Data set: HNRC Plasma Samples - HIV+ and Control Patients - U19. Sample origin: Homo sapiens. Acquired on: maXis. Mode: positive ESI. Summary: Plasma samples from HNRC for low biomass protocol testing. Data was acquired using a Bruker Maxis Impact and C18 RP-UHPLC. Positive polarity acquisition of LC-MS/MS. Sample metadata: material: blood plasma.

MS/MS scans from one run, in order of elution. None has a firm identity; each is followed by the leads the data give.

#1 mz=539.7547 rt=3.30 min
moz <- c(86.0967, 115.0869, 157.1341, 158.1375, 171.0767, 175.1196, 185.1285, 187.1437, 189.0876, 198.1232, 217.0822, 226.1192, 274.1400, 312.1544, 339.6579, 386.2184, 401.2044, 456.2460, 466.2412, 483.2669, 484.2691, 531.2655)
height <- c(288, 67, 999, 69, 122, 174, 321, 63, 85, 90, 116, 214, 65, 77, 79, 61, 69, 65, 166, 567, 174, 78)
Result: Small ions: 171.0767 C7H11N2O3+, 157.1341 C8H17N2O+, 115.0869 C5H11N2O+, 86.0967 C5H12N+. Possible markers: 86.0967 (leucine or isoleucine immonium).

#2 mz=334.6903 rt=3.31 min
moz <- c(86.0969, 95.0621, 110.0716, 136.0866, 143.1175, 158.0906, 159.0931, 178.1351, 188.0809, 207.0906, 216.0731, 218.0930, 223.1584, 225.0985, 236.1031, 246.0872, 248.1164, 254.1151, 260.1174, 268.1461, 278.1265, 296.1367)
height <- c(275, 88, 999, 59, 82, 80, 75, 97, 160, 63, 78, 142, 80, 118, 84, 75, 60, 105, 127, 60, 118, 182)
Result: Small ions: 110.0716 C5H8N3+, 86.0969 C5H12N+. Possible markers: 110.0716 (histidine immonium), 86.0969 (leucine or isoleucine immonium).

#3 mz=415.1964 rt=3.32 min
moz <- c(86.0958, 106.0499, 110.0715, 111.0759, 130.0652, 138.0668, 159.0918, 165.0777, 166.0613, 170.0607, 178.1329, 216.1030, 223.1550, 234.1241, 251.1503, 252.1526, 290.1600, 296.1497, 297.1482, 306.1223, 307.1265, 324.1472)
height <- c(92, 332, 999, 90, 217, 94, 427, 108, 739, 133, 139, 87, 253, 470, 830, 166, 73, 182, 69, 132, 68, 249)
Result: Small ions: 159.0918 C10H11N2+, 138.0668 C6H8N3O+, 130.0652 C9H8N+, 110.0715 C5H8N3+, 106.0499 C3H8NO3+. Possible markers: 159.0918 (tryptophan immonium), 130.0652 (indole methylene), 110.0715 (histidine immonium).

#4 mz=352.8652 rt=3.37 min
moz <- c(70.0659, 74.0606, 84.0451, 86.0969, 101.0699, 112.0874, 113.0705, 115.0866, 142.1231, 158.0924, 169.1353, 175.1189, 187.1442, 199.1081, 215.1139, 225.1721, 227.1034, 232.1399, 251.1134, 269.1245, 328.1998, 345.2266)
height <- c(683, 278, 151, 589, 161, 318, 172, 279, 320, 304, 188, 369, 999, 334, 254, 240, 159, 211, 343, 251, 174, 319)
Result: Small ions: 142.1231 C8H16NO+, 115.0866 C5H11N2O+, 113.0705 C5H9N2O+, 112.0874 C5H10N3+, 86.0969 C5H12N+, 74.0606 C3H8NO+. Possible markers: 86.0969 (leucine or isoleucine immonium).

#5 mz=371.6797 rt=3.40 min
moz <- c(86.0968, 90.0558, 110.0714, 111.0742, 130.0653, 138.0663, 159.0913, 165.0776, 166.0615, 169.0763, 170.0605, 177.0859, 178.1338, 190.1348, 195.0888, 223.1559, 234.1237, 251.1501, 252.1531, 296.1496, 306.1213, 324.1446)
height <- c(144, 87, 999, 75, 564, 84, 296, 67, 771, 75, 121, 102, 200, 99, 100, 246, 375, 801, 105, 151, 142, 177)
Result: Small ions: 138.0663 C6H8N3O+, 130.0653 C9H8N+, 110.0714 C5H8N3+, 86.0968 C5H12N+. Possible markers: 130.0653 (indole methylene), 110.0714 (histidine immonium).

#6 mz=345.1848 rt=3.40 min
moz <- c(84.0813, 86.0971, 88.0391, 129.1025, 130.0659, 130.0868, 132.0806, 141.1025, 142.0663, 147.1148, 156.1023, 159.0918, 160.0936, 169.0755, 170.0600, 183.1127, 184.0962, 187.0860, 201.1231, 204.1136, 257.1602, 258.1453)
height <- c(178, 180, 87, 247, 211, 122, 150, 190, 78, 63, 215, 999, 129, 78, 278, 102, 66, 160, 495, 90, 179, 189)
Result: Small ions: 159.0918 C10H11N2+, 156.1023 C8H14NO2+, 141.1025 C7H13N2O+, 132.0806 C9H10N+, 130.0868 C6H12NO2+, 129.1025 C6H13N2O+, 88.0391 C3H6NO2+, 86.0971 C5H12N+, 84.0813 C5H10N+. Possible markers: 159.0918 (tryptophan immonium), 86.0971 (leucine or isoleucine immonium), 84.0813 (lysine or pipecolate immonium).

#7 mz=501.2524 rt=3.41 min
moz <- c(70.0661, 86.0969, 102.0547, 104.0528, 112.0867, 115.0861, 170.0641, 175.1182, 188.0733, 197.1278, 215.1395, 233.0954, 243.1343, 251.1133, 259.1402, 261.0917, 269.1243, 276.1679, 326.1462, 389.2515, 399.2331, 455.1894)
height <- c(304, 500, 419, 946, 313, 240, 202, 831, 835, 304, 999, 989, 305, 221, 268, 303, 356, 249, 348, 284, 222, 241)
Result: Small ions: 112.0867 C5H10N3+, 102.0547 C4H8NO2+, 86.0969 C5H12N+. Possible markers: 86.0969 (leucine or isoleucine immonium).

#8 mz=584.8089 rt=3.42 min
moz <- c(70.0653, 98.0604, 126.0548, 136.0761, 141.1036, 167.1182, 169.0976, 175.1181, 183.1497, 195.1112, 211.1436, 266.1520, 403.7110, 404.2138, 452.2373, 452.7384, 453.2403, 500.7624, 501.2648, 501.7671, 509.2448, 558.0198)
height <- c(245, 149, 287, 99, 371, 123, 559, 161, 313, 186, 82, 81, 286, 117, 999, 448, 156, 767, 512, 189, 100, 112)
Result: Small ions: 169.0976 C8H13N2O2+, 167.1182 C9H15N2O+, 136.0761 C8H10NO+, 126.0548 C6H8NO2+, 98.0604 C5H8NO+, 70.0653 C4H8N+. Possible markers: 70.0653 (proline immonium).
